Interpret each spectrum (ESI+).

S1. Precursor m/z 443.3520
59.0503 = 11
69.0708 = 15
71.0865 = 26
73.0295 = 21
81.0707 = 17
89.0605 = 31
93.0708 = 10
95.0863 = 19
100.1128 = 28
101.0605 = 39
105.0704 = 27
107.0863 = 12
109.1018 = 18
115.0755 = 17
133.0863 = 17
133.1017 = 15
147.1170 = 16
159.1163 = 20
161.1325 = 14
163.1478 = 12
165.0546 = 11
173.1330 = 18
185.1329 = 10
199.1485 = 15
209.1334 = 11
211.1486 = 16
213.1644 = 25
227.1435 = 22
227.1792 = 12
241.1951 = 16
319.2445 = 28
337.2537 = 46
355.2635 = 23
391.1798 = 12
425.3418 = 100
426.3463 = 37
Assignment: [M+H-2H2O]+ of C29H50O5; a weak lead is CC(C)C(C)OC(=O)CCC(C)C1CCC2C3C(O)CC4CC(O)CCC4(C)C3CC(O)C12C or something close to it. (p = 0.69). RT 799 s.
Possible structures for C29H50O5 [M+H-2H2O]+ (probability): 0.23 CC(C)C(C)OC(=O)CCC(C)C1CCC2C3C(O)CC4CC(O)CCC4(C)C3CC(O)C12C | 0.16 CCCCCOC(=O)CCC(C)C1CCC2C3C(O)CC4CC(O)CCC4(C)C3CC(O)C12C | 0.61 something else
Peak formulas, by exact mass: 59.0503 C3H7O+ | 69.0708 C5H9+ | 71.0865 C5H11+ | 73.0295 C3H5O2+ | 81.0707 C6H9+ | 93.0708 C7H9+ | 95.0863 C7H11+ | 101.0605 C5H9O2+ | 105.0704 C8H9+ | 107.0863 C8H11+ | 109.1018 C8H13+ | 115.0755 C6H11O2+ | 133.1017 C10H13+ | 147.1170 C11H15+ | 161.1325 C12H17+ | 163.1478 C12H19+ | 165.0546 C9H9O3+ | 173.1330 C13H17+ | 185.1329 C14H17+ | 199.1485 C15H19+ | 209.1334 C16H17+ | 211.1486 C16H19+ | 213.1644 C16H21+ | 227.1435 C16H19O+ | 227.1792 C17H23+ | 241.1951 C18H25+ | 355.2635 C24H35O2+ (loss of C5H12O) | 425.3418 C29H45O2+ (loss of H2O)

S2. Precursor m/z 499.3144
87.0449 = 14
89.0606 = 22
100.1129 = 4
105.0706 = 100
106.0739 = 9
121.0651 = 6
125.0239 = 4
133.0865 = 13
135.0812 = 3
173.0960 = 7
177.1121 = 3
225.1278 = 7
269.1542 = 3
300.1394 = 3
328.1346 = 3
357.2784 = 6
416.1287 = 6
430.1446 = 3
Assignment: Fragments with one fitting formula: 133.0865 C6H13O3+, 121.0651 C8H9O+, 105.0706 C8H9+, 89.0606 C4H9O2+, 87.0449 C4H7O2+. Commonly read as 89.0606 (polyethylene glycol unit), though other structures fit. Tentative formulas, best first: C22H48N2O8P+ (score 0.09, explains 81%). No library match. RT 799 s.

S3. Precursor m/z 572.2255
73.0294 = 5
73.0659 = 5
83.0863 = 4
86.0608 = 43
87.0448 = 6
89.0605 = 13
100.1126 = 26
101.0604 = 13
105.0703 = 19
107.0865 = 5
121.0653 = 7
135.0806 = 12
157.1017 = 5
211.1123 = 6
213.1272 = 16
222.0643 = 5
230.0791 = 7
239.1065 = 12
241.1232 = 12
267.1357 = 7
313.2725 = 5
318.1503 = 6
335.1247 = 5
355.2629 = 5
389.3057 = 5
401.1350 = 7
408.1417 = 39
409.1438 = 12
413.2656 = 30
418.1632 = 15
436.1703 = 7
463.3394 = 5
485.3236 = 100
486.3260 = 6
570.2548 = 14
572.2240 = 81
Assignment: Fragments with one fitting formula: 121.0653 C8H9O+, 105.0703 C8H9+, 101.0604 C5H9O2+, 100.1126 C6H14N+, 89.0605 C4H9O2+, 87.0448 C4H7O2+, 86.0608 C4H8NO+. No confident formula. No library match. RT 799 s.

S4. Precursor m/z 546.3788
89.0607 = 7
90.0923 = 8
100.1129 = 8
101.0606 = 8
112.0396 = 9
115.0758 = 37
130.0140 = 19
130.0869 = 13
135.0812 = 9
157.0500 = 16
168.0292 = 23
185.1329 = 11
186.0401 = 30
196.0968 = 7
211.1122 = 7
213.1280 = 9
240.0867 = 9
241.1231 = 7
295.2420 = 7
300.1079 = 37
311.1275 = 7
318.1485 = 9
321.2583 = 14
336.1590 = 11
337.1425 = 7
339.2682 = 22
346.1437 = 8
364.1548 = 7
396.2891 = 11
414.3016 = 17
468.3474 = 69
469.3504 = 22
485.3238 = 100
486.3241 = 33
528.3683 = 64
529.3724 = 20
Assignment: Tentative composition C32H52NO6+. (p = 0.74). RT 799 s.
Peak formulas, by exact mass: 90.0923 C4H12NO+ | 100.1129 C6H14N+ | 101.0606 C5H9O2+ | 112.0396 C5H6NO2+ | 115.0758 C6H11O2+ | 130.0140 C4H4NO4+ | 130.0869 C6H12NO2+ | 135.0812 C9H11O+ | 157.0500 C7H9O4+ | 168.0292 C7H6NO4+ | 185.1329 C14H17+ | 186.0401 C7H8NO5+ | 196.0968 C10H14NO3+ | 211.1122 C15H15O+ | 213.1280 C15H17O+ | 240.0867 C11H14NO5+ | 241.1231 C16H17O2+ | 295.2420 C22H31+ | 321.2583 C24H33+ | 336.1590 C18H24O6+• | 339.2682 C24H35O+ | 414.3016 C26H40NO3+ (loss of C6H12O3) | 468.3474 C30H46NO3+ (loss of C2H6O3) | 486.3241 C29H44NO5+ (loss of C3H8O) | 528.3683 C32H50NO5+ (loss of H2O)

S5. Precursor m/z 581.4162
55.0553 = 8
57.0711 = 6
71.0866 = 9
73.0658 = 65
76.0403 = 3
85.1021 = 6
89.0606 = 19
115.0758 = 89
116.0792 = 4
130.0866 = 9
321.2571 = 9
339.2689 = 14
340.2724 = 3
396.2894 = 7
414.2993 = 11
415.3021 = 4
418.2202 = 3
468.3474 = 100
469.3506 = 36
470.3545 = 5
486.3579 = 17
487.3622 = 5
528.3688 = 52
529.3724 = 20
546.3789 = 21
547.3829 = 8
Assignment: C32H57N2O7+; most likely C32H53NO7 as [M+NH4]+. No structure assigned. (p = 0.82). RT 800 s.
Peak formulas, by exact mass: 55.0553 C4H7+ | 71.0866 C5H11+ | 73.0658 C4H9O+ | 85.1021 C6H13+ | 115.0758 C6H11O2+ | 130.0866 C6H12NO2+ | 468.3474 C30H46NO3+ (loss of C2H11NO4) | 486.3579 C30H48NO4+ (loss of C2H9NO3) | 528.3688 C32H50NO5+ (loss of 2 H2O + NH3) | 546.3789 C32H52NO6+ (loss of H2O + NH3)

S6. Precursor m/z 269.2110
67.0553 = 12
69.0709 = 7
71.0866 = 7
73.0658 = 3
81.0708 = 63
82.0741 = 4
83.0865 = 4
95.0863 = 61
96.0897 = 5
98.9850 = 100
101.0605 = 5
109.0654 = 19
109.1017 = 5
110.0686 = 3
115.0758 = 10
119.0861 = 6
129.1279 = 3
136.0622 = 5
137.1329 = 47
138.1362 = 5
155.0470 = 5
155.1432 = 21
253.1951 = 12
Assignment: Ion formula C16H29O3+; adduct and structure open. (p = 0.99). RT 801 s.
Peak formulas, by exact mass: 67.0553 C5H7+ | 69.0709 C5H9+ | 71.0866 C5H11+ (loss of C11H18O3) | 81.0708 C6H9+ (loss of C10H20O3) | 83.0865 C6H11+ (loss of C10H18O3) | 95.0863 C7H11+ (loss of C9H18O3) | 101.0605 C5H9O2+ (loss of C11H20O) | 109.0654 C7H9O+ (loss of C9H20O2) | 109.1017 C8H13+ (loss of C8H16O3) | 115.0758 C6H11O2+ (loss of C10H18O) | 119.0861 C9H11+ (loss of C7H18O3) | 137.1329 C10H17+ (loss of C6H12O3) | 155.1432 C10H19O+ (loss of C6H10O2)

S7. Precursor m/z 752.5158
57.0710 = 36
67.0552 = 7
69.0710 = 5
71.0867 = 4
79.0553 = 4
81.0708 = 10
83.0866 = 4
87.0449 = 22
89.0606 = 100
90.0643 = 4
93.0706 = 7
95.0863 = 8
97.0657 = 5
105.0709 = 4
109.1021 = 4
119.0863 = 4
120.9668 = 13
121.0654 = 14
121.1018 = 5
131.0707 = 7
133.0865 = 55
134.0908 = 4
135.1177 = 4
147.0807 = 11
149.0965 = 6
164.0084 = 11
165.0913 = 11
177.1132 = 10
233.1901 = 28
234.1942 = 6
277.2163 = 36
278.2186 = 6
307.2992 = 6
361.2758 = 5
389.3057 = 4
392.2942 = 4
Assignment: [M+NH4]+ of C38H70O13, probably CC(C)(C)CC(C)(C)c1ccc(OCCOCCOCCOCCOCCOCCOCCOCCOCCOCCOCCOCCO)cc1. Likely class: Benzene and substituted derivatives. (p = 0.73). RT 801 s.
Possible structures for C38H70O13 [M+NH4]+ (probability): 0.73 CC(C)(C)CC(C)(C)c1ccc(OCCOCCOCCOCCOCCOCCOCCOCCOCCOCCOCCOCCO)cc1 | 0.04 CCCCCCCCc1ccc(OCCOCCOCCOCCOCCOCCOCCOCCOCCOCCOCCOCCO)cc1 | 0.23 something else
Peak formulas, by exact mass: 57.0710 C4H9+ (piece *C(C)(C)C) | 67.0552 C5H7+ | 69.0710 C5H9+ | 81.0708 C6H9+ | 83.0866 C6H11+ | 87.0449 C4H7O2+ | 89.0606 C4H9O2+ (piece *CCOCCO) | 93.0706 C7H9+ | 95.0863 C7H11+ | 97.0657 C6H9O+ | 105.0709 C8H9+ | 109.1021 C8H13+ | 119.0863 C9H11+ | 121.0654 C8H9O+ | 121.1018 C9H13+ | 131.0707 C6H11O3+ | 133.0865 C6H13O3+ (piece *CCOCCOCCO) | 135.1177 C10H15+ | 147.0807 C10H11O+ | 149.0965 C10H13O+ | 165.0913 C10H13O2+ | 177.1132 C8H17O4+ (piece *CCOCCOCCOCCO) | 233.1901 C16H25O+ (piece *CCOc1ccc(C(C)(C)CC(C)(C)C)cc1) | 277.2163 C18H29O2+ (piece *CCOCCOc1ccc(C(C)(C)CC(C)(C)C)cc1) | 307.2992 C21H39O+ | 361.2758 C23H37O3+ | 389.3057 C25H41O3+

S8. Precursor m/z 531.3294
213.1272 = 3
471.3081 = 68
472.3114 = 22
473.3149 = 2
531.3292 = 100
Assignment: C29H48NaO7+; most likely C29H48O7 as [M+Na]+. No structure assigned. (p = 0.80). RT 802 s.
Peak formulas, by exact mass: 213.1272 C15H17O+ | 471.3081 C27H44NaO5+ (loss of C2H4O2) | 531.3292 precursor

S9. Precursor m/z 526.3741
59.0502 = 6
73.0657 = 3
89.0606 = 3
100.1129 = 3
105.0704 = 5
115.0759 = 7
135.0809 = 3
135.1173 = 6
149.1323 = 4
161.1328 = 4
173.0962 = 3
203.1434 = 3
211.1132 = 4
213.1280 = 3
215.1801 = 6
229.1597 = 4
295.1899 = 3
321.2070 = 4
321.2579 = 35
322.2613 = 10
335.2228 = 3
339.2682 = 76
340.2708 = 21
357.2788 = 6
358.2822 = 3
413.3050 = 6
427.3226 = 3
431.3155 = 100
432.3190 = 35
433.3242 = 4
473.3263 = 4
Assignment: Tentative composition C29H52NO7+. This ion alone may not settle the call. Some main peaks are unassigned, so the spectrum may be mixed. RT 802 s.

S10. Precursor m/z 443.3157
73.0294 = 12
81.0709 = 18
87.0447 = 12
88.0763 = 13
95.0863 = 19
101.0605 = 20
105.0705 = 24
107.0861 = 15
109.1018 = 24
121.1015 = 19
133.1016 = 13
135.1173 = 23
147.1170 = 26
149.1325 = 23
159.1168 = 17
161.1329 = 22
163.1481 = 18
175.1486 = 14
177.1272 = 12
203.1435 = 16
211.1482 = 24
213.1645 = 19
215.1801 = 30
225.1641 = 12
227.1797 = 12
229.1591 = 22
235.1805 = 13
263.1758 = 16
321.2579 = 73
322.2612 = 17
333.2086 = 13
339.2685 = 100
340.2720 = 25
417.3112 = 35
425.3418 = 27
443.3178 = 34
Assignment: [M+H-2H2O]+ of C28H46O6; a weak lead is CCOC(=O)COC(=O)CCC(C)C1CCC2C3CCC4CC(O)CCC4(C)C3CC(O)C12C or something close to it. Likely class: Steroids and steroid derivatives. (p = 0.50). RT 802 s.
Possible structures for C28H46O6 [M+H-2H2O]+ (probability): 0.29 CCOC(=O)COC(=O)CCC(C)C1CCC2C3CCC4CC(O)CCC4(C)C3CC(O)C12C | 0.71 something else
Peak formulas, by exact mass: 73.0294 C3H5O2+ | 81.0709 C6H9+ | 87.0447 C4H7O2+ | 95.0863 C7H11+ | 101.0605 C5H9O2+ | 105.0705 C8H9+ | 107.0861 C8H11+ | 109.1018 C8H13+ | 121.1015 C9H13+ | 133.1016 C10H13+ | 135.1173 C10H15+ | 147.1170 C11H15+ | 149.1325 C11H17+ | 159.1168 C12H15+ | 161.1329 C12H17+ | 163.1481 C12H19+ | 175.1486 C13H19+ | 177.1272 C12H17O+ | 203.1435 C14H19O+ | 211.1482 C16H19+ | 213.1645 C16H21+ | 215.1801 C16H23+ | 225.1641 C17H21+ | 227.1797 C17H23+ | 229.1591 C16H21O+ | 321.2579 C24H33+ (loss of C4H10O4) | 333.2086 C20H29O4+ (loss of C8H14) | 339.2685 C24H35O+ (loss of C4H8O3) | 443.3178 precursor

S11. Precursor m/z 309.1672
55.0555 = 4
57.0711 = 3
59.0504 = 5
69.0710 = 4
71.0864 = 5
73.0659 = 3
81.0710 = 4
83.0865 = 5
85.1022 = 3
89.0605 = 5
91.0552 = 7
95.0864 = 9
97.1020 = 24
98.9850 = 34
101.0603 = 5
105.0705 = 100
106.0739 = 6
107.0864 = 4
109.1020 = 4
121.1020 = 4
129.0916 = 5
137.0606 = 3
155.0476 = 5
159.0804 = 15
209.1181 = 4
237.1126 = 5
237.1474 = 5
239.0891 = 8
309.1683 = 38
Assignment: Tentative composition C15H26NaO5+. This ion alone may not settle the call. (p = 0.82). RT 802 s.
Peak formulas, by exact mass: 69.0710 C5H9+ | 71.0864 C5H11+ | 83.0865 C6H11+ | 89.0605 C4H9O2+ | 91.0552 C7H7+ | 95.0864 C7H11+ | 97.1020 C7H13+ | 101.0603 C5H9O2+ | 105.0705 C8H9+ | 107.0864 C8H11+ | 109.1020 C8H13+ | 129.0916 C7H13O2+ (loss of C8H13NaO3) | 159.0804 C11H11O+ (loss of C4H15NaO4) | 237.1474 C12H22NaO3+ (loss of C3H4O2) | 239.0891 C10H16NaO5+ (loss of C5H10) | 309.1683 precursor

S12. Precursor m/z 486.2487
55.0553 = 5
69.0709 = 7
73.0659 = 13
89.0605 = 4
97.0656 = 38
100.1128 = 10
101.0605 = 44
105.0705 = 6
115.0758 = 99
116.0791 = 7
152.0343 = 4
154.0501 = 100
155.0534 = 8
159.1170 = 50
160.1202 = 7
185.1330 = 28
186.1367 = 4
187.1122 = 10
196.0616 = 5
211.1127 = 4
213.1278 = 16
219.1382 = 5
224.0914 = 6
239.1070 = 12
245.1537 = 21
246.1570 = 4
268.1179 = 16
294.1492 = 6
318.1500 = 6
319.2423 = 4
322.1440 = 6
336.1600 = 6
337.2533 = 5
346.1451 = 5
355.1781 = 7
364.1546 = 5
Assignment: C27H36NO7+; most likely C27H35NO7 as [M+H]+. No structure assigned. (p = 0.78). RT 803 s.
Peak formulas, by exact mass: 55.0553 C4H7+ | 69.0709 C5H9+ | 73.0659 C4H9O+ | 97.0656 C6H9O+ | 100.1128 C6H14N+ | 101.0605 C5H9O2+ | 105.0705 C8H9+ | 115.0758 C6H11O2+ | 154.0501 C7H8NO3+ | 159.1170 C12H15+ | 185.1330 C14H17+ | 187.1122 C13H15O+ | 196.0616 C9H10NO4+ | 211.1127 C15H15O+ | 213.1278 C15H17O+ | 219.1382 C14H19O2+ | 224.0914 C11H14NO4+ | 239.1070 C16H15O2+ | 245.1537 C16H21O2+ | 268.1179 C13H18NO5+ | 294.1492 C19H20NO2+ (loss of C8H16O5) | 319.2423 C24H31+ (loss of C3H5NO7) | 322.1440 C20H20NO3+ (loss of C7H16O4) | 336.1600 C21H22NO3+ (loss of C6H14O4) | 337.2533 C24H33O+ (loss of C3H3NO6)

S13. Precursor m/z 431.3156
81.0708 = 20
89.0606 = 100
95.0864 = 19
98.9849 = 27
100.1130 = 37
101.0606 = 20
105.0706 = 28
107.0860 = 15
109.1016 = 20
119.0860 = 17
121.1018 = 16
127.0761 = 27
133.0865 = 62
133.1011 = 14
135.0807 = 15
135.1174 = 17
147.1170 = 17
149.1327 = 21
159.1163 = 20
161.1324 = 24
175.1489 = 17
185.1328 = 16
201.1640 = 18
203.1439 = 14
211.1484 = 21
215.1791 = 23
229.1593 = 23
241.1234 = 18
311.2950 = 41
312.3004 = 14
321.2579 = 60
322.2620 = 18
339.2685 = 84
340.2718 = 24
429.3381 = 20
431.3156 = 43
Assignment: Tentative composition C27H43O4+. (p = 0.79). RT 803 s.
Peak formulas, by exact mass: 81.0708 C6H9+ | 95.0864 C7H11+ | 101.0606 C5H9O2+ | 105.0706 C8H9+ | 107.0860 C8H11+ | 109.1016 C8H13+ | 119.0860 C9H11+ | 121.1018 C9H13+ | 127.0761 C7H11O2+ | 133.1011 C10H13+ | 135.0807 C9H11O+ | 135.1174 C10H15+ | 147.1170 C11H15+ | 149.1327 C11H17+ | 159.1163 C12H15+ | 161.1324 C12H17+ | 175.1489 C13H19+ | 185.1328 C14H17+ | 201.1640 C15H21+ | 203.1439 C14H19O+ | 211.1484 C16H19+ | 215.1791 C16H23+ | 229.1593 C16H21O+ | 311.2950 C20H39O2+ (loss of C7H4O2) | 321.2579 C24H33+ (loss of C3H10O4) | 339.2685 C24H35O+ (loss of C3H8O3) | 431.3156 precursor

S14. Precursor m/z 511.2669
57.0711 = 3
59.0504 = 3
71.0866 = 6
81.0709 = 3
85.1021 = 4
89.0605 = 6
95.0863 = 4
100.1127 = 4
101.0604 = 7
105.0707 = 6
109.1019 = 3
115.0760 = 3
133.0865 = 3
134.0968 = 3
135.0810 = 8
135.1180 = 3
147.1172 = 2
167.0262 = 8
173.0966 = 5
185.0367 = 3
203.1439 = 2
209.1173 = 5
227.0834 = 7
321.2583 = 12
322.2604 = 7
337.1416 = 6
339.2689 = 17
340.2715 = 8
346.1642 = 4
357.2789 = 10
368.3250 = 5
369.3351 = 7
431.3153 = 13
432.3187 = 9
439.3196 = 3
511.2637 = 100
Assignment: Fragments with one fitting formula: 147.1172 C11H15+, 135.1180 C10H15+, 135.0810 C9H11O+, 134.0968 C9H12N+, 133.0865 C6H13O3+, 115.0760 C6H11O2+, 109.1019 C8H13+, 105.0707 C8H9+, 101.0604 C5H9O2+, 100.1127 C6H14N+, 95.0863 C7H11+, 89.0605 C4H9O2+, 85.1021 C6H13+, 81.0709 C6H9+. Commonly read as 89.0605 (polyethylene glycol unit), though other structures fit. No confident formula. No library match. RT 803 s.

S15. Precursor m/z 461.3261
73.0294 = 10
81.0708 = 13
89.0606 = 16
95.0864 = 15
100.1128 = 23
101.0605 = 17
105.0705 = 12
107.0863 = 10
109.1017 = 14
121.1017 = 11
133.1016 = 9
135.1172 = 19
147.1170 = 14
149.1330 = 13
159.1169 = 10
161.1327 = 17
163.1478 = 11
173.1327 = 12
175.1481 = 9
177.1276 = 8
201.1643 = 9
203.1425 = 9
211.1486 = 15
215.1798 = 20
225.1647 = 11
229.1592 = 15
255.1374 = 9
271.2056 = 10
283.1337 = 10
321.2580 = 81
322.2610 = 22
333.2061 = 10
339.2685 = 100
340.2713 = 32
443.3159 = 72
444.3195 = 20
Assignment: [M+H-H2O]+ of C28H46O6; a weak lead is CCOC(=O)COC(=O)CCC(C)C1CCC2C3CCC4CC(O)CCC4(C)C3CC(O)C12C or something close to it. Likely class: Steroids and steroid derivatives. (p = 0.51). RT 803 s.
Possible structures for C28H46O6 [M+H-H2O]+ (probability): 0.20 CCOC(=O)COC(=O)CCC(C)C1CCC2C3CCC4CC(O)CCC4(C)C3CC(O)C12C | 0.80 something else
Peak formulas, by exact mass: 73.0294 C3H5O2+ | 81.0708 C6H9+ | 95.0864 C7H11+ | 101.0605 C5H9O2+ | 105.0705 C8H9+ | 107.0863 C8H11+ | 109.1017 C8H13+ | 121.1017 C9H13+ | 133.1016 C10H13+ | 135.1172 C10H15+ | 147.1170 C11H15+ | 149.1330 C11H17+ | 159.1169 C12H15+ | 161.1327 C12H17+ | 163.1478 C12H19+ | 173.1327 C13H17+ | 175.1481 C13H19+ | 177.1276 C12H17O+ | 201.1643 C15H21+ | 211.1486 C16H19+ | 215.1798 C16H23+ | 225.1647 C17H21+ | 229.1592 C16H21O+ | 271.2056 C19H27O+ (loss of C9H18O4) | 333.2061 C20H29O4+ (loss of C8H16O) | 339.2685 C24H35O+ (loss of C4H10O4) | 443.3159 C28H43O4+ (loss of H2O)

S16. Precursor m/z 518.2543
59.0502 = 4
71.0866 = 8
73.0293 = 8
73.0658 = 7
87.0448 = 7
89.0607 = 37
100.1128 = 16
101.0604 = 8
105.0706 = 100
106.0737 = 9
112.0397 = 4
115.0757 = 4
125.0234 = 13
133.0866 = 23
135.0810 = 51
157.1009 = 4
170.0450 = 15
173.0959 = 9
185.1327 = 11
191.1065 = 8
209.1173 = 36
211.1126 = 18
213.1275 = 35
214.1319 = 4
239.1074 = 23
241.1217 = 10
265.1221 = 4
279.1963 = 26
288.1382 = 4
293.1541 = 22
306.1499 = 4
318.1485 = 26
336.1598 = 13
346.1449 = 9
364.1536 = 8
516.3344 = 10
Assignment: Fragments with one fitting formula: 135.0810 C9H11O+, 133.0866 C6H13O3+, 105.0706 C8H9+, 101.0604 C5H9O2+, 100.1128 C6H14N+, 89.0607 C4H9O2+, 87.0448 C4H7O2+, 73.0658 C4H9O+, 73.0293 C3H5O2+. Commonly read as 133.0866 (polyethylene glycol unit), 89.0607 (polyethylene glycol unit), though other structures fit. No confident formula. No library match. RT 805 s.

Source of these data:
Sample origin: Fusarium fujikuroi
MS platform: Q Exactive
Treatment: unconditioned medium control
Medium: low-nitrogen ICI medium (6 mM NH4NO3)
Material: culture extract
Data set: Fusarium
